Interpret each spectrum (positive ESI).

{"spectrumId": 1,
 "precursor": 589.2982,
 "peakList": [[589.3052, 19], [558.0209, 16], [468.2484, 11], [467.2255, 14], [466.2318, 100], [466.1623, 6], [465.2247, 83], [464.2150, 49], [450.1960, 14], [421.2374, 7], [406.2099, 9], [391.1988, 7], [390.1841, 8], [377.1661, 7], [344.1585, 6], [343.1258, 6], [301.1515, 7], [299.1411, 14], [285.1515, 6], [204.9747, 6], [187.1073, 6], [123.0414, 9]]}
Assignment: C33H41N4O6+; most likely C33H40N4O6 as [M+H]+. No structure assigned. Class: Tetrapyrroles and derivatives. Confidence 0.80. Eluted at 4.0 min.
Peaks:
589.3052 precursor
468.2484 C26H34N3O5+
466.2318 C26H32N3O5+
344.1585 C18H22N3O4+
299.1411 C20H17N3+•
187.1073 C8H15N2O3+
Chance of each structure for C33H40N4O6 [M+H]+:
C=CC1=C(C)C(CC2=NC(=Cc3[nH]c(CC4NC(=O)C(C)=C4CC)c(C)c3CCC(=O)O)C(CCC(=O)O)=C2C)NC1=O, p=0.30
CCC1=C(C)C(C=c2[nH]c(=Cc3[nH]c(CC4NC(=O)C(C)=C4CC)c(C)c3CCC(=O)O)c(CCC(=O)O)c2C)=NC1=O, p=0.06
CCC1=C(C)C(=O)N=C1C=c1[nH]c(=Cc2[nH]c(CC3NC(=O)C(CC)=C3C)c(C)c2CCC(=O)O)c(CCC(=O)O)c1C, p=0.05
CCC1=C(C)C(=CC2=NC(=Cc3[nH]c(CC4NC(=O)C(C)=C4CC)c(C)c3CCC(=O)O)C(CCC(=O)O)=C2C)NC1=O (in silico), p=0.03
not listed, p=0.56

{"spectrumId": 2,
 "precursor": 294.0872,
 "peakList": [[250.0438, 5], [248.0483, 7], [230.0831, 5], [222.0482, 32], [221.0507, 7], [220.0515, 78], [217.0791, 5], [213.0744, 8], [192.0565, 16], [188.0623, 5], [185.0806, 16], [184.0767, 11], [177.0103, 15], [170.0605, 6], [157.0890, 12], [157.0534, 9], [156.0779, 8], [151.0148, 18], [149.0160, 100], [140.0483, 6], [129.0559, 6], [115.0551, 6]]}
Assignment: C15H17ClNO3+; most likely C15H16ClNO3 as [M+H]+. No structure assigned. This scan alone may not settle the call. Confidence 0.79. Eluted at 3.9 min.
Peaks:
220.0515 C12H11ClNO+
192.0565 C11H11ClN+
177.0103 C10H6ClO+
170.0605 C11H8NO+
157.0890 C11H11N+•
151.0148 C5H8ClO3+
149.0160 C9H6Cl+
140.0483 C10H6N+

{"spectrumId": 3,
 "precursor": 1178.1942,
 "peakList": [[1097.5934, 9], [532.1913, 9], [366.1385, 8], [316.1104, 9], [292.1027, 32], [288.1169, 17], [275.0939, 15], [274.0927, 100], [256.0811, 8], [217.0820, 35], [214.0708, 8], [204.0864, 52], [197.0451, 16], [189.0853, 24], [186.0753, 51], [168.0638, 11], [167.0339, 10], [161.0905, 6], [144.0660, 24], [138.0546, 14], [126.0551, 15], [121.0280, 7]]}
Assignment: Low-mass fragments fit 144.0660 C6H10NO3+, 138.0546 C7H8NO2+, 126.0551 C6H8NO2+. Formula: undetermined. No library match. Eluted at 3.9 min.

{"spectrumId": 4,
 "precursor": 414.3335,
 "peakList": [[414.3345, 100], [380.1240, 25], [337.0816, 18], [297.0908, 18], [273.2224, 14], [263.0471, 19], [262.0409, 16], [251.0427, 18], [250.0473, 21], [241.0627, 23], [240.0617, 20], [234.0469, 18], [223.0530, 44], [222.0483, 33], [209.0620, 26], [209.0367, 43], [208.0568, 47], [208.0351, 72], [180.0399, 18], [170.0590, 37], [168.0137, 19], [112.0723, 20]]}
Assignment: Ion formula probably C27H44NO2+. This scan alone may not settle the call. Much of the strong signal is not assigned to this ion. Eluted at 3.9 min.

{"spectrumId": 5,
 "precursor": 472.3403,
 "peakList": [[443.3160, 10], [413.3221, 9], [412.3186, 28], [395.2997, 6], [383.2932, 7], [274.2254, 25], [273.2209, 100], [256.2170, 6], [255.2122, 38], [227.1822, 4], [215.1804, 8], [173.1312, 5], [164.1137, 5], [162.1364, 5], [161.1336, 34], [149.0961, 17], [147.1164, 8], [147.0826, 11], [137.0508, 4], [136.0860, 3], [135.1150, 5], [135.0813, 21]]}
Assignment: Ion formula C29H46NO4+; adduct and structure open. Class: Steroids and steroid derivatives. This scan alone may not settle the call. Confidence 0.95. Eluted at 3.9 min.
Peaks:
443.3160 C28H43O4+
412.3186 C27H42NO2+
383.2932 C26H39O2+
273.2209 C19H29O+
173.1312 C13H17+
149.0961 C10H13O+
147.1164 C11H15+

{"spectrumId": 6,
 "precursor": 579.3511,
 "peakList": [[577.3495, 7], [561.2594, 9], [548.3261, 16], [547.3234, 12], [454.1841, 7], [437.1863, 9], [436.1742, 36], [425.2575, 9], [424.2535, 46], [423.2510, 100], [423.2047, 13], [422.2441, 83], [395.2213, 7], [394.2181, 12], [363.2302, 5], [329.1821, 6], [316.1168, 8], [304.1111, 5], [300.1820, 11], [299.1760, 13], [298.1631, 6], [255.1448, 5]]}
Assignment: Ion formula probably C33H47N4O5+. Confidence 0.59. Eluted at 4.0 min.
Peaks:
423.2047 C25H29NO5+•
422.2441 C25H32N3O3+
395.2213 C25H31O4+
363.2302 C25H31O2+
329.1821 C14H25N4O5+
316.1168 C17H18NO5+
304.1111 C23H14N+
300.1820 C18H24N2O2+•
299.1760 C18H23N2O2+
255.1448 C11H19N4O3+

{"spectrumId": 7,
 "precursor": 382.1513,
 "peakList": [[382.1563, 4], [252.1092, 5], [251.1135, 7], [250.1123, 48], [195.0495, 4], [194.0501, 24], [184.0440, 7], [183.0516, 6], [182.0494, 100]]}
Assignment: Likely CSc1nc(NCC=C(C)C)c2ncn(C3OC(CO)C(O)C3O)c2n1 (C16H23N5O4S, [M+H]+). Class: Purine nucleosides. Confidence 0.74. Eluted at 4.0 min.
Peaks:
382.1563 precursor
252.1092 C10H14N5O3+
250.1123 C11H16N5S+
182.0494 C6H8N5S+
Chance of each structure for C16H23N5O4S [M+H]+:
CSc1nc(NCC=C(C)C)c2ncn(C3OC(CO)C(O)C3O)c2n1, p=0.74
not listed, p=0.26

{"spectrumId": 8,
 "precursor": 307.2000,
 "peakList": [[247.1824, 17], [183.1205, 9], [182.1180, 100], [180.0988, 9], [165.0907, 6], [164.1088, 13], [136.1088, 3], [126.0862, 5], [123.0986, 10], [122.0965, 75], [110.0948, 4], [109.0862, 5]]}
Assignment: Low-mass fragments fit 122.0965 C8H12N+. Tentative formulas, best first: C17H27N2O3+ 0.42. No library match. Eluted at 3.9 min.

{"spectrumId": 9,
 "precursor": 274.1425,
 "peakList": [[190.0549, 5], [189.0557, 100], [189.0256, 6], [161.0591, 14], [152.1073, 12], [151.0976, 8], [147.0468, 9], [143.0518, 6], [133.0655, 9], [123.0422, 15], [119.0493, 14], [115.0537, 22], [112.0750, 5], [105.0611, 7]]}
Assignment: Ion formula probably C16H20NO3+. This scan alone may not settle the call. Eluted at 3.9 min.

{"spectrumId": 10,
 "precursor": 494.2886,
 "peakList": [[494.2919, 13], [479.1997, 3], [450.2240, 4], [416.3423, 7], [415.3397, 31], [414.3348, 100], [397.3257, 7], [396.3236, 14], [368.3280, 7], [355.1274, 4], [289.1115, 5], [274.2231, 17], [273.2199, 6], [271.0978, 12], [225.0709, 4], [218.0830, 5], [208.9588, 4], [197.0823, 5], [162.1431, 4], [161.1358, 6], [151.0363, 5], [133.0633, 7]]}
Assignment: C27H44NO5S+; most likely C27H43NO5S as [M+H]+. No structure assigned. Confidence 0.75. Eluted at 3.9 min.
Peaks:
494.2919 precursor
414.3348 C27H44NO2+
396.3236 C27H42NO+
273.2199 C19H29O+
161.1358 C9H21S+

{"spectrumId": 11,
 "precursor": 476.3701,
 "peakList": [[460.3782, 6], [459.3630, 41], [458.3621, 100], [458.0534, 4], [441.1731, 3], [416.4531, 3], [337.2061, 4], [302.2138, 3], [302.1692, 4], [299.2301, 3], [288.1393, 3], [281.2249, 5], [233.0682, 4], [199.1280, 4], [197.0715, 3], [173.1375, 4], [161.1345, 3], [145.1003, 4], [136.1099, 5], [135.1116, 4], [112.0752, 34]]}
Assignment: Ion formula probably C29H50NO4+. This scan alone may not settle the call. Confidence 0.87. Eluted at 3.8 min.
Peaks:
458.3621 C29H48NO3+
112.0752 C6H10NO+

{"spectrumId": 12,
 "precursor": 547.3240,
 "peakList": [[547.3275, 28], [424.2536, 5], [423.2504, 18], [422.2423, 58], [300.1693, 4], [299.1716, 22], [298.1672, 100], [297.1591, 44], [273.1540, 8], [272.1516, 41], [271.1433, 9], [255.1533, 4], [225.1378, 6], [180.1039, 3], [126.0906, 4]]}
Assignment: Ion formula probably C32H43N4O4+. This scan alone may not settle the call. Confidence 0.70. Eluted at 3.8 min.
Peaks:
547.3275 precursor
422.2423 C25H32N3O3+
298.1672 C18H22N2O2+•
297.1591 C18H21N2O2+
272.1516 C16H20N2O2+•
271.1433 C16H19N2O2+
225.1378 C15H17N2+
126.0906 C7H12NO+

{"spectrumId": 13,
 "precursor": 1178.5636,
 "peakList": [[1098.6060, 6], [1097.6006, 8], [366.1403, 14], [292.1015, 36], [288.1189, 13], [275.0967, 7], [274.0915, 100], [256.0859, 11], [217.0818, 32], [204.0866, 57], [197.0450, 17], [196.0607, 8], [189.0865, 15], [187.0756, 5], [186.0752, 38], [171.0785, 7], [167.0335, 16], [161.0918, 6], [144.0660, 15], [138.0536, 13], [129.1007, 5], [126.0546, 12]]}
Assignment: Low-mass fragments fit 161.0918 C6H13N2O3+, 126.0546 C6H8NO2+. Formula: undetermined. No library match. Eluted at 3.9 min.

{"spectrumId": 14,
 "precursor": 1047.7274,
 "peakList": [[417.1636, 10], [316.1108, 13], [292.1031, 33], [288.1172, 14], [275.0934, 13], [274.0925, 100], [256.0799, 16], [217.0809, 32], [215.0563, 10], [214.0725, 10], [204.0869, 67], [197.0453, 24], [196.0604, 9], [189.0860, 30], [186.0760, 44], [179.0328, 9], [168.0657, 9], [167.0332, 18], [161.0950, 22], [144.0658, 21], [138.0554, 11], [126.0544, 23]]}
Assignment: Ion formula probably C55H103N2O16+. Confidence 0.58. Eluted at 3.9 min.
Peaks:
316.1108 C24H14N+
292.1031 C11H18NO8+
274.0925 C11H16NO7+
217.0809 C8H13N2O5+
204.0869 C8H14NO5+
196.0604 C9H10NO4+
189.0860 C7H13N2O4+
186.0760 C8H12NO4+
179.0328 C9H7O4+
168.0657 C8H10NO3+
167.0332 C8H7O4+
161.0950 C11H13O+
144.0658 C6H10NO3+
138.0554 C7H8NO2+
126.0544 C6H8NO2+
Chance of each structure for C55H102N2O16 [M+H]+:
GM4 d18:1/20:0, CCCCCCCCCCCCCC=CC(O)C(COC1OC(CO)C(O)C(OC2(C(=O)O)CC(O)C(NC(C)=O)C(C(O)C(O)CO)O2)C1O)NC(=O)CCCCCCCCCCCCCCCCCCC, p=0.16
GM4 d20:1/18:0, CCCCCCCCCCCCCCCC=CC(O)C(COC1OC(CO)C(O)C(OC2(C(=O)O)CC(O)C(NC(C)=O)C(C(O)C(O)CO)O2)C1O)NC(=O)CCCCCCCCCCCCCCCCC, p=0.06
not listed, p=0.78

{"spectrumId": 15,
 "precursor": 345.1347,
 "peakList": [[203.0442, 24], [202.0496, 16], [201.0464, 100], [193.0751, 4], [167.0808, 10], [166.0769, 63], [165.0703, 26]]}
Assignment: Likely De(carboxymethoxy) cetirizine acetic acid, O=C(O)CN1CCN(C(c2ccccc2)c2ccc(Cl)cc2)CC1 (C19H21ClN2O2, [M+H]+). Class: Benzene and substituted derivatives. Confidence 0.78. Eluted at 4.0 min.
Peaks:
201.0464 C13H10Cl+
193.0751 C13H9N2+
166.0769 C13H10+•
165.0703 C13H9+
Chance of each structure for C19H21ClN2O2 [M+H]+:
De(carboxymethoxy) cetirizine acetic acid, O=C(O)CN1CCN(C(c2ccccc2)c2ccc(Cl)cc2)CC1, p=0.78
not listed, p=0.22

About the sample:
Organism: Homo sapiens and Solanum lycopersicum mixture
MS platform: maXis
Sample: extract: 70/30 methanol/water, SPE Oasis HLB; material: mixture of human serum (NIST SRM 1950), human fecal extracts and tomato seedling extract; serum percent: 50
Study: Gradient benchmark dataset for ordination methods (q-TOF data only)
Tags: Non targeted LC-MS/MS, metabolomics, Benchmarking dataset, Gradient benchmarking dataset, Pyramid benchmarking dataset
